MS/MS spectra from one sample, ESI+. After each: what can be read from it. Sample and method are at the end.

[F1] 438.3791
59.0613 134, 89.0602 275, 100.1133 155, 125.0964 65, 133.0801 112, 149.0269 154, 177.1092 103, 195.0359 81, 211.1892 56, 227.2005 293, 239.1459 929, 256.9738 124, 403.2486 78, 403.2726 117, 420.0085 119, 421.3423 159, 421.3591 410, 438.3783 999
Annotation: By mass alone: 100.1133 C6H14N+, 89.0602 C4H9O2+, 59.0613 C2H7N2+. Elutes at 1.3 min.

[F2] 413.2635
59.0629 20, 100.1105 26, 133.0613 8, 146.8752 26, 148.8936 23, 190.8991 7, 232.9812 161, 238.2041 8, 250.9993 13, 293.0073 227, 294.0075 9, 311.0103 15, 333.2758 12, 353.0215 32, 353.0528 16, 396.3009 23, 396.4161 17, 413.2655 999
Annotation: Tentative composition C24H38NaO4+. Elutes at 1.3 min.

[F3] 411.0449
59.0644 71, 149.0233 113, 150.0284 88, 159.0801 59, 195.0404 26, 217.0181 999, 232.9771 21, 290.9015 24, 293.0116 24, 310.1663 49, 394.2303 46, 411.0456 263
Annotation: Ranked ion formulas (unconfirmed): C11H17N4O9P2+ (74% of fragment height). Elutes at 2.4 min.

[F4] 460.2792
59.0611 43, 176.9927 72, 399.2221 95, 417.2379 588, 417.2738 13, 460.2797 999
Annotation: Tentatively the lipid LPE O-16:1 (C21H44NO6P, [M+Na]+). (p = 0.53). Elutes at 2.1 min.
Peak assignments: 460.2797 precursor; 417.2379 C19H39NaO6P+ (loss of C2H5N); 176.9927 C3H7NaO5P+

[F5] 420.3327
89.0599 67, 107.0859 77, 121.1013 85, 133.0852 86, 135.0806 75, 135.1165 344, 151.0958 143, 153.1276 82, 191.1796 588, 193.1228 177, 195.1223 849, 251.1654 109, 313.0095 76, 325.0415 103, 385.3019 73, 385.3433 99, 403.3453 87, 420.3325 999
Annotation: Ion C22H46NO6+, likely [M+NH4]+ of C22H42O6; structure open. (p = 0.79). Elutes at 0.8 min.
Peak assignments: 420.3325 precursor; 195.1223 C8H19O5+; 193.1228 C12H17O2+; 191.1796 C14H23+; 153.1276 C10H17O+; 135.1165 C10H15+; 135.0806 C9H11O+; 121.1013 C9H13+; 107.0859 C8H11+

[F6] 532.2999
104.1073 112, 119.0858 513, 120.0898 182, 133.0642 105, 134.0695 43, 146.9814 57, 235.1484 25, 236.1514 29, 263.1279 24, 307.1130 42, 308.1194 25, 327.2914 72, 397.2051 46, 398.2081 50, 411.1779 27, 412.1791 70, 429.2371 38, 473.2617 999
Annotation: Composition C24H48NNaO8P+; not identified further. Another ion of the same compound would help confirm this. Elutes at 2.3 min.

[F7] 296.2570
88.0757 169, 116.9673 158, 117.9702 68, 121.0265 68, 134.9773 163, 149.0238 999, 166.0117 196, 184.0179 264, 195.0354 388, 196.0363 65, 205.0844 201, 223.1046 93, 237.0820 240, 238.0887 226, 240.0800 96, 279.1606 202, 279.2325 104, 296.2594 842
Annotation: Losses from the precursor: NH3 to 279.2325. By mass alone: 88.0757 C4H10NO+. Elutes at 1.5 min.

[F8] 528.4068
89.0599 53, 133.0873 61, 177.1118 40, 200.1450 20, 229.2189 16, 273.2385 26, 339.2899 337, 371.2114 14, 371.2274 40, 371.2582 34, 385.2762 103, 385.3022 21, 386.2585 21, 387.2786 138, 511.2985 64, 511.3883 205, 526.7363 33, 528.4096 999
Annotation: Tentative composition C26H58NO9+. Elutes at 1.2 min.

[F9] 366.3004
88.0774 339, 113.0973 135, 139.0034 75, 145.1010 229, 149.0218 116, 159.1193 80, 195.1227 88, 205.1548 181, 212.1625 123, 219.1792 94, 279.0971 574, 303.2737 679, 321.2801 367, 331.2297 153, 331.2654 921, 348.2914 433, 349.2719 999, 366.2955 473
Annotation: Composition C22H40NO3+; not identified further. Elutes at 1.3 min.

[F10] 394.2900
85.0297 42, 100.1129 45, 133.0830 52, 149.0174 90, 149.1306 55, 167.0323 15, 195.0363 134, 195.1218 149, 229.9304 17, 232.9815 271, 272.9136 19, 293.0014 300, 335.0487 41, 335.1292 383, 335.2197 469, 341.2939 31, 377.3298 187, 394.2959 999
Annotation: Tentatively the lipid CAR 14:0 (C21H41NO4, [M+Na]+). Elutes at 1.2 min.

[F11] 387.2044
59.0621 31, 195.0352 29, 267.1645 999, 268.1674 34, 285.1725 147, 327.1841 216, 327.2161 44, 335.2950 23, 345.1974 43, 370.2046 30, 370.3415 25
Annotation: Ranked ion formulas (unconfirmed): C16H37O6P2+ (66% of fragment height). Losses from the precursor: C2H4O2 to 327.1841. Elutes at 1.5 min.

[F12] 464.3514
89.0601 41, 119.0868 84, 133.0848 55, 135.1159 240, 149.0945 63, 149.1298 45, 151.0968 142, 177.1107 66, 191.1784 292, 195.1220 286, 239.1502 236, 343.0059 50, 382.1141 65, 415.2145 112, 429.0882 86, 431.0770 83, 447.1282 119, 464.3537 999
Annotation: By mass alone: 119.0868 C9H11+, 89.0601 C4H9O2+. Elutes at 0.9 min.

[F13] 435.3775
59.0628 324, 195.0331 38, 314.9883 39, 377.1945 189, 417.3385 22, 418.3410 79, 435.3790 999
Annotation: Composition C23H51N2O5+; not identified further. Another ion of the same compound would help confirm this. Elutes at 2.3 min.

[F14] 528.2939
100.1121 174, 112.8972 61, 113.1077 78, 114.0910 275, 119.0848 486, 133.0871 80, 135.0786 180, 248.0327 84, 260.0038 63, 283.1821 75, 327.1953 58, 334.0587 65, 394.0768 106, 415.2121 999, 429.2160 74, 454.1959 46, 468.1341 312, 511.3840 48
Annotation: By mass alone: 133.0871 C6H13O3+, 113.1077 C6H13N2+, 100.1121 C6H14N+. Elutes at 0.8 min.

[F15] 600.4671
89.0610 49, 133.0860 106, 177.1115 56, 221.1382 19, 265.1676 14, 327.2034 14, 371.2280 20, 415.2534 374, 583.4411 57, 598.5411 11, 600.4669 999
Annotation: Likely Polidocanol, CCCCCCCCCCCCOCCOCCOCCOCCOCCOCCOCCOCCOCCO or a close isomer (C30H62O10, [M+NH4]+). Class: Organooxygen compounds. (p = 0.85). Elutes at 1.7 min.
Peak assignments: 600.4669 precursor; 583.4411 C30H63O10+ (loss of NH3); 415.2534 C18H39O10+; 371.2280 C16H35O9+; 221.1382 C10H21O5+; 177.1115 C8H17O4+; 133.0860 C6H13O3+; 89.0610 C4H9O2+
Structure candidates for C30H62O10 [M+NH4]+, most likely first: Polidocanol, CCCCCCCCCCCCOCCOCCOCCOCCOCCOCCOCCOCCOCCO 85%; something else 15%

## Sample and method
Organism or sample type: Mus musculus
Genotype: ob/+ heterozygote
Treatment: high-fat diet (54% kcal lard)
Material: sciatic nerve
Strain: BTBR
Time: 36 weeks of age
Method: QTOF positive mode
Title: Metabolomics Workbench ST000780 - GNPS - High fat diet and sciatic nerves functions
